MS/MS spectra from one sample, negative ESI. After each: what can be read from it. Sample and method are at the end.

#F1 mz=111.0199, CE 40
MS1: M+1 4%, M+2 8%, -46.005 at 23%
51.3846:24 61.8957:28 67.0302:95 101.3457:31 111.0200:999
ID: Composition C4H3N2O2-; not identified further. This scan alone may not settle the call. Confidence 0.98. It comes off at 7.9 min.
Peak assignments: m/z 111.0200 C4H3N2O2- (precursor); m/z 67.0302 C3H3N2- (CO2 lost)

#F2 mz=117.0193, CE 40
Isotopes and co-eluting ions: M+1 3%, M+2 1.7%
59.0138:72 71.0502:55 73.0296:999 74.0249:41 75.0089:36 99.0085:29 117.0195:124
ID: [M-H]- of C4H6O4, probably Succinic acid, O=C(O)CCC(=O)O. Confidence 0.78. It comes off at 8.3 min.
Peak assignments: m/z 117.0195 C4H5O4- (precursor); m/z 73.0296 C3H5O2- (CO2 lost); m/z 59.0138 C2H3O2- acetate or sugar cross-ring ion
Candidates for C4H6O4 [M-H]-, with the chance of each: Succinic acid, O=C(O)CCC(=O)O, p=0.78; none of these, p=0.22

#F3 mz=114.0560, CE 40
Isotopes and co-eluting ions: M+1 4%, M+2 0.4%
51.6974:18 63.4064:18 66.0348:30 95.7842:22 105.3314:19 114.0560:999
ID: Composition C5H8NO2-; not identified further. This scan alone may not settle the call. It comes off at 8.8 min.

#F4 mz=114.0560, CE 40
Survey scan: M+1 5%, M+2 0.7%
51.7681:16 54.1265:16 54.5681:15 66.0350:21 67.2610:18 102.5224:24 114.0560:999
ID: Composition C5H8NO2-; not identified further. This scan alone may not settle the call. It comes off at 9.0 min.

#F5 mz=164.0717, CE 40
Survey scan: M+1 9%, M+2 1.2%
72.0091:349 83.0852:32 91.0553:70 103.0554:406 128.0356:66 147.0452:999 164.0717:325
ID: [M-H]- of C9H11NO2, probably Phenylalanine, NC(Cc1ccccc1)C(=O)O. Class: Carboxylic acids and derivatives. Confidence 0.73. It comes off at 9.1 min.
Peak assignments: m/z 164.0717 C9H10NO2- (precursor); m/z 147.0452 C9H7O2- (NH3 lost); m/z 103.0554 C8H7- (CH3NO2 lost); m/z 91.0553 C7H7- (*Cc1ccccc1); m/z 72.0091 C2H2NO2- (C7H8 lost)
Candidates for C9H11NO2 [M-H]-, with the chance of each: Phenylalanine, NC(Cc1ccccc1)C(=O)O, p=0.73; none of these, p=0.27

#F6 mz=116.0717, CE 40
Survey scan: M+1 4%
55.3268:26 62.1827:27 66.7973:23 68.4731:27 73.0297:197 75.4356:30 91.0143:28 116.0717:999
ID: Composition C5H10NO2-; not identified further. This scan alone may not settle the call. Confidence 0.98. It comes off at 9.2 min.
Peak assignments: m/z 116.0717 C5H10NO2- (precursor); m/z 73.0297 C3H5O2- (C2H5N lost)

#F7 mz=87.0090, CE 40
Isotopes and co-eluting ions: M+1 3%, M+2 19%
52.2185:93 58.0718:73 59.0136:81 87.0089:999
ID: Ion formula probably C3H3O3-. This ion alone may not settle the call. It comes off at 9.5 min.

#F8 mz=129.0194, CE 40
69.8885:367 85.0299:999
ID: Ion C5H5O4-, likely [M-H]- of C5H6O4; structure open. This scan alone may not settle the call. Confidence 0.73. The spectrum may be mixed. It comes off at 9.5 min.
Peak assignments: m/z 85.0299 C4H5O2- (CO2 lost)
Candidates for C5H6O4 [M-H]-, with the chance of each: Itaconic acid, C=C(CC(=O)O)C(=O)O, p=0.29; Citraconic acid, CC(=CC(=O)O)C(=O)O, p=0.04; none of these, p=0.67

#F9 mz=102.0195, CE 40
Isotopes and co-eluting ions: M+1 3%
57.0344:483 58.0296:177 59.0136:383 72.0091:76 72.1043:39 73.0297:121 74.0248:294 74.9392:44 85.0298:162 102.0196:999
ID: Composition C3H4NO3-; not identified further. Class: Carboxylic acids and derivatives. Confidence 1.00. It comes off at 9.7 min.
Peak assignments: m/z 102.0196 C3H4NO3- (precursor); m/z 74.0248 C2H4NO2- (CO lost); m/z 72.0091 C2H2NO2- (CH2O lost); m/z 59.0136 C2H3O2- (HNCO lost); m/z 58.0296 C2H4NO- (CO2 lost)

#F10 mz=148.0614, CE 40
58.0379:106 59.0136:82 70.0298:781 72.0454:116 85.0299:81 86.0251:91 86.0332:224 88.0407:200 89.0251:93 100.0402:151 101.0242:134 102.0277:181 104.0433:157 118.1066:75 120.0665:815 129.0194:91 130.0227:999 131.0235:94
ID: Composition C5H10NO4-; not identified further. Confidence 0.98. The spectrum may be mixed. It comes off at 9.7 min.
Peak assignments: m/z 120.0665 C4H10NO3- (CO lost); m/z 101.0242 C4H5O3- (CH5NO lost); m/z 100.0402 C4H6NO2- (CH4O2 lost); m/z 89.0251 C3H5O3- (C2H5NO lost); m/z 88.0407 C3H6NO2- (C2H4O2 lost); m/z 86.0251 C3H4NO2- (C2H6O2 lost); m/z 85.0299 C4H5O2- (CH5NO2 lost); m/z 72.0454 C3H6NO- (C2H4O3 lost); m/z 70.0298 C3H4NO- (C2H6O3 lost); m/z 59.0136 C2H3O2- (C3H7NO2 lost)

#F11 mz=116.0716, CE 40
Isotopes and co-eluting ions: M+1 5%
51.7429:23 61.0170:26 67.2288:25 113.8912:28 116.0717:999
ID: Composition C5H10NO2-; not identified further. This scan alone may not settle the call. It comes off at 9.8 min.

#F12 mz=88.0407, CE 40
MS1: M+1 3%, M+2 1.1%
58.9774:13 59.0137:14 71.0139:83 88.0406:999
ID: Ion C3H6NO2-, likely [M-H]- of C3H7NO2; structure open. Confidence 0.78. It comes off at 9.8 min.
Peak assignments: m/z 88.0406 C3H6NO2- (precursor); m/z 71.0139 C3H3O2- (NH3 lost); m/z 59.0137 C2H3O2- (CH3N lost)
Candidates for C3H7NO2 [M-H]-, with the chance of each: Alanine, CC(N)C(=O)O, p=0.30; beta-Alanine, NCCC(=O)O, p=0.04; none of these, p=0.66

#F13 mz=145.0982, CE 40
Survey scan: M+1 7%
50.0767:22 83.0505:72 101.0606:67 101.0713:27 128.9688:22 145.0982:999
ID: Ion C6H13N2O2-, likely [M-H]- of C6H14N2O2; structure open. Confidence 0.84. It comes off at 9.8 min.
Peak assignments: m/z 145.0982 C6H13N2O2- (precursor); m/z 101.0713 C4H9N2O- (C2H4O lost); m/z 101.0606 C5H9O2- (CH4N2 lost); m/z 83.0505 C5H7O- (CH6N2O lost)

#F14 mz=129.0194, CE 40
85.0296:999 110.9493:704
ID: Ion C5H5O4-, likely [M-H]- of C5H6O4; structure open. This scan alone may not settle the call. Confidence 0.78. The spectrum may be mixed. It comes off at 9.9 min.
Peak assignments: m/z 85.0296 C4H5O2- (CO2 lost)
Candidates for C5H6O4 [M-H]-, with the chance of each: Citraconic acid, CC(=CC(=O)O)C(=O)O, p=0.06; Itaconic acid, C=C(CC(=O)O)C(=O)O, p=0.04; none of these, p=0.90

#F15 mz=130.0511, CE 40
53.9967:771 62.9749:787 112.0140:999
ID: Ion formula probably C5H8NO3-. The spectrum may be mixed. It comes off at 10.0 min.

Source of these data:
Source: Mus musculus
Instrument: Thermo Q Exactive Orbitrap
Preparation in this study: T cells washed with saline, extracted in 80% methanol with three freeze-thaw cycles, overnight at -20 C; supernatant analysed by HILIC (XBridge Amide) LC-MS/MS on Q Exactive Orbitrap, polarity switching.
Material: T cells
Extract: 80% methanol
This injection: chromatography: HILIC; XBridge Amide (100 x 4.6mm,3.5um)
